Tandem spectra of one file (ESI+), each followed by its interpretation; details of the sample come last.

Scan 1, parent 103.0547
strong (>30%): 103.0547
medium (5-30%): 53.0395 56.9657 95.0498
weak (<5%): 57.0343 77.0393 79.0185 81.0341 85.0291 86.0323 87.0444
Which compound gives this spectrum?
Best ion formula, uncertain: C8H7+. This spectrum alone may not be enough to confirm it. Collision energy 27.5.

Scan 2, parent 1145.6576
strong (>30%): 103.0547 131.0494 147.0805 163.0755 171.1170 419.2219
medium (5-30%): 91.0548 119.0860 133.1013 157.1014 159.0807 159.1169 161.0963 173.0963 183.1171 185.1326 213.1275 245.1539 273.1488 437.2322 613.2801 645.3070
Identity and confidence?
Fragments with one fitting formula: 171.1170 C13H15+, 159.1169 C12H15+, 157.1014 C12H13+, 133.1013 C10H13+, 119.0860 C9H11+, 103.0547 C8H7+, 91.0548 C7H7+. Collision energy 27.5.

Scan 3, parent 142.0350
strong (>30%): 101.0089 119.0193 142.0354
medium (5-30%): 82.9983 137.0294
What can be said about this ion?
Probably not a sample metabolite as such: magnesium adduct ion, MgC4H8NO3+. Confidence 0.95. Collision energy 27.5.

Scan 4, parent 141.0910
strong (>30%): 67.0551 [C5H7+] 81.0706 [C6H9+] 95.0861 [C7H11+] 99.0810 [C6H11O+]
medium (5-30%): 55.0551 [C4H7+] 79.0549 [C6H7+] 93.0705 [C7H9+] 97.0654 [C6H9O+] 123.0806 [C8H11O+] 141.0908 [precursor]
weak (<5%): 57.0345 69.0707 71.0498 [C4H7O+] 83.0498 85.0293 95.0498 105.0704 113.0236 125.0593
What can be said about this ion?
Likely formula C8H12O2 ([M+H]+, ion C8H13O2+). Confidence 0.79. Collision energy 27.5.

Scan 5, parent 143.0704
strong (>30%): 97.0654 [C6H9O+]
medium (5-30%): 69.0342 [C4H5O+] 69.0707 [C5H9+] 79.0548 [C6H7+] 97.0289 [C5H5O2+] 125.0239 125.0600 [C7H9O2+]
weak (<5%): 55.0186 [C3H3O+] 55.0551 56.9657 67.0550 69.8919 73.0656 83.0497
Annotation?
Likely formula C7H10O3 ([M+H]+, ion C7H11O3+). Confidence 0.73. Collision energy 27.5.

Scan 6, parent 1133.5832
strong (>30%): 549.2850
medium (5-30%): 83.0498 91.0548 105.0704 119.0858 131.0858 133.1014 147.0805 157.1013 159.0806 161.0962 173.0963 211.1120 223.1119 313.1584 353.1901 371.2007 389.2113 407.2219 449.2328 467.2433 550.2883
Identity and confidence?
Fragments with one fitting formula: 157.1013 C12H13+, 147.0805 C10H11O+, 133.1014 C10H13+, 131.0858 C10H11+, 119.0858 C9H11+, 105.0704 C8H9+, 91.0548 C7H7+, 83.0498 C5H7O+. Collision energy 27.5.

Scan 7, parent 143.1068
strong (>30%): 69.0344 [C4H5O+] 71.0500 [C4H7O+] 97.0289 97.0656 [C6H9O+] 107.0861 [C8H11+] 125.0236
medium (5-30%): 55.0187 [C3H3O+] 55.0550 [C4H7+] 57.0708 [C4H9+] 69.0707 [C5H9+] 70.0844 73.0654 [C4H9O+] 79.0549 [C6H7+] 83.0498 [C5H7O+] 83.0862 [C6H11+] 85.0292 [C4H5O2+] 85.0654 [C5H9O+] 97.1015 [C7H13+] 98.0603 125.0599 125.0965 [C8H13O+] 128.0621
Identity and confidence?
Composition C8H15O2+; not identified further. Confidence 0.99. Collision energy 27.5.

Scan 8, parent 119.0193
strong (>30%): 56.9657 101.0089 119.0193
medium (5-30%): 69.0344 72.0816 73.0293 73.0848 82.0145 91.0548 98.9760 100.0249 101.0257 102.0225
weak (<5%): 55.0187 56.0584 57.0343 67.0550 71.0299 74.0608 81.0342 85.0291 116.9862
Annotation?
Mass differences fit H2O to 101.0089. Collision energy 27.5.

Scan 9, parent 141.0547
strong (>30%): 141.0547 [precursor]
medium (5-30%): 81.0342 [C5H5O+] 95.0497 [C6H7O+] 95.0861 98.0368 109.0288 [C6H5O2+] 113.0237 [C5H5O3+] 126.0314 [C6H6O3+•]
weak (<5%): 53.0393 [C4H5+] 67.0187 [C4H3O+] 67.0550 [C5H7+] 68.9978 [C3HO2+] 71.0500 [C4H7O+] 81.0704 85.0290 [C4H5O2+] 99.0444 [C5H7O2+] 99.0810 108.0211 112.0870 113.0601 [C6H9O2+] 123.0443 [C7H7O2+] 127.0393 [C6H7O3+]
Which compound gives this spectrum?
[M+H]+ of C7H8O3; best candidate, uncertain: 5-Methoxyresorcinol, COc1cc(O)cc(O)c1. Confidence 0.67. Collision energy 27.5.
Ranked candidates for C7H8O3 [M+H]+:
  5-Methoxyresorcinol, COc1cc(O)cc(O)c1, p=67%
  other, p=33%

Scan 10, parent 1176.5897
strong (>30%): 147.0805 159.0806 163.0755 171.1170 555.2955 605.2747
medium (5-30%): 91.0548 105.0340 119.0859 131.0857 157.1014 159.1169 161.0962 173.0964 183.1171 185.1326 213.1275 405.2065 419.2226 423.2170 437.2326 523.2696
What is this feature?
Fragments with one fitting formula: 171.1170 C13H15+, 159.1169 C12H15+, 157.1014 C12H13+, 131.0857 C10H11+, 119.0859 C9H11+, 91.0548 C7H7+. Collision energy 27.5.

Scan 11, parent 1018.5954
strong (>30%): 79.0550 [C6H7+] 81.0706 [C6H9+] 91.0549 [C7H7+] 93.0705 [C7H9+] 95.0861 [C7H11+] 107.0861 [C8H11+] 109.1017 [C8H13+] 229.1437 [C12H21O4+] 335.2583 [C21H35O3+] 659.4517 [C39H63O8+]
medium (5-30%): 83.0862 [C6H11+] 85.0291 [C4H5O2+] 97.1017 [C7H13+] 105.0704 [C8H9+] 119.0860 [C9H11+] 121.1016 [C9H13+] 125.0964 [C8H13O+] 173.1175 [C9H17O3+] 261.2219 [C18H29O+] 301.1647 [C15H25O6+] 399.2381 [C21H35O7+] 489.3577 [C30H49O5+]
What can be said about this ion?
Best ion formula, uncertain: C51H88NO19+. Confidence 0.63. Collision energy 27.5.

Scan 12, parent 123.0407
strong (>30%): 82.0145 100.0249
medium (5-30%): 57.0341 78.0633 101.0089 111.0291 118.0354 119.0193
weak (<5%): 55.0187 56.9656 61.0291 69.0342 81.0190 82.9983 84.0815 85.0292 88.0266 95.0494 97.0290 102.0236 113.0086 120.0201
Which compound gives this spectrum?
Probably not a sample metabolite as such: magnesium adduct ion, MgC4H7N2O+. Confidence 0.82. Collision energy 27.5.

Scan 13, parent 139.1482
strong (>30%): 55.0552 [C4H7+] 69.0707 [C5H9+] 83.0863 [C6H11+]
medium (5-30%): 57.0709 [C4H9+] 97.1019 [C7H13+] 98.0718 121.0399
weak (<5%): 52.9758 53.0395 56.0503 57.0218 57.0455 58.0296 71.0863 81.0705 83.0613 93.0453 95.0612 98.9846 99.0556 122.0720 130.9572
What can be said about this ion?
Best ion formula, uncertain: C10H19+. This spectrum alone may not be enough to confirm it. Confidence 0.78. Collision energy 27.5.
Ranked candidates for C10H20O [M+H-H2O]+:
  2,7-dimethyloct-6-en-2-ol, CC(C)=CCCCC(C)(C)O, p=16%
  2-Decanone, CCCCCCCCC(C)=O, p=6%
  Menthol(-), CC1CCC(C(C)C)C(O)C1, p=6%
  Dihydromyrcenol, C=CC(C)CCCC(C)(C)O, p=3%
  other, p=69%

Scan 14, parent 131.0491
strong (>30%): 91.0549 103.0547 [C8H7+] 131.0494 [precursor]
medium (5-30%): 70.0375 85.0480 85.0848 95.0497 113.0797 115.0547 116.0625 129.0701
weak (<5%): 51.9930 53.0395 53.9614 57.0341 84.0812
Which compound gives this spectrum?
Best ion formula, uncertain: C9H7O+. This spectrum alone may not be enough to confirm it. Confidence 0.84. Collision energy 27.5.
Ranked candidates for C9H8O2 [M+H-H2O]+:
  Cinnamic acid, O=C(O)C=Cc1ccccc1, p=16%
  other, p=84%

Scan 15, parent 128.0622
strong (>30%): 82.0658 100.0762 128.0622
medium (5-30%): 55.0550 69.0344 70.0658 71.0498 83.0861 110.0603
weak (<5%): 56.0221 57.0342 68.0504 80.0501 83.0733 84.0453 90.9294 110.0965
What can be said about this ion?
Not annotated. Collision energy 27.5.

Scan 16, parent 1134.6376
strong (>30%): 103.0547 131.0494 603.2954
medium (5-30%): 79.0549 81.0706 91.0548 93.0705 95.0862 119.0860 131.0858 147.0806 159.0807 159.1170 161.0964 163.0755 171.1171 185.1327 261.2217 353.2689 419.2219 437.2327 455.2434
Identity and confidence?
Fragments with one fitting formula: 171.1171 C13H15+, 159.1170 C12H15+, 131.0858 C10H11+, 119.0860 C9H11+, 103.0547 C8H7+, 95.0862 C7H11+, 93.0705 C7H9+, 91.0548 C7H7+, 81.0706 C6H9+, 79.0549 C6H7+. Collision energy 27.5.

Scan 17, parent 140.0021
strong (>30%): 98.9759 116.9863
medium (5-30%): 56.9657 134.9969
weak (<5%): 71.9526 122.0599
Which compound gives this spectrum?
Reads as inorganic or metal-containing ion. Confidence 0.80. Collision energy 27.5.

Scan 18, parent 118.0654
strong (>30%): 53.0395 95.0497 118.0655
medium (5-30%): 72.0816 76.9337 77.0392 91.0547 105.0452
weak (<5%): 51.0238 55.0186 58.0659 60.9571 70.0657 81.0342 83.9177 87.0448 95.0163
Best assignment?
Composition C8H8N+; not identified further. Collision energy 27.5.

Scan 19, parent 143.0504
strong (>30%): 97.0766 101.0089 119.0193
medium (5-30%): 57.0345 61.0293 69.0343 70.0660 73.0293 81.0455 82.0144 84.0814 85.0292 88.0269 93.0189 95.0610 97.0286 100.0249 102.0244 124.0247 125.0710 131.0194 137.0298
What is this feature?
Fragments with one fitting formula: 97.0766 C5H9N2+, 95.0610 C5H7N2+, 81.0455 C4H5N2+. Collision energy 27.5.

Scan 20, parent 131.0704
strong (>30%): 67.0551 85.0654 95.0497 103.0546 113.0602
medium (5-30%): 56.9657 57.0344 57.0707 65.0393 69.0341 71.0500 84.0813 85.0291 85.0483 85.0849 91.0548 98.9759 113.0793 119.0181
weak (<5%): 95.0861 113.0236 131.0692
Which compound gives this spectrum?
Mass differences fit H2O to 113.0602, 2 H2O to 95.0497, CH2O2 to 85.0654, CH2O2 + H2O to 67.0551. Fragments with one fitting formula: 113.0602 C6H9O2+, 85.0654 C5H9O+, 85.0291 C4H5O2+, 69.0341 C4H5O+, 65.0393 C5H5+. Collision energy 27.5.

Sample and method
Study organism: Melia azedarach
Instrument: Q Exactive
Study: Reference metabolome of Melia azedarach, several tissues, redundant spectra removed
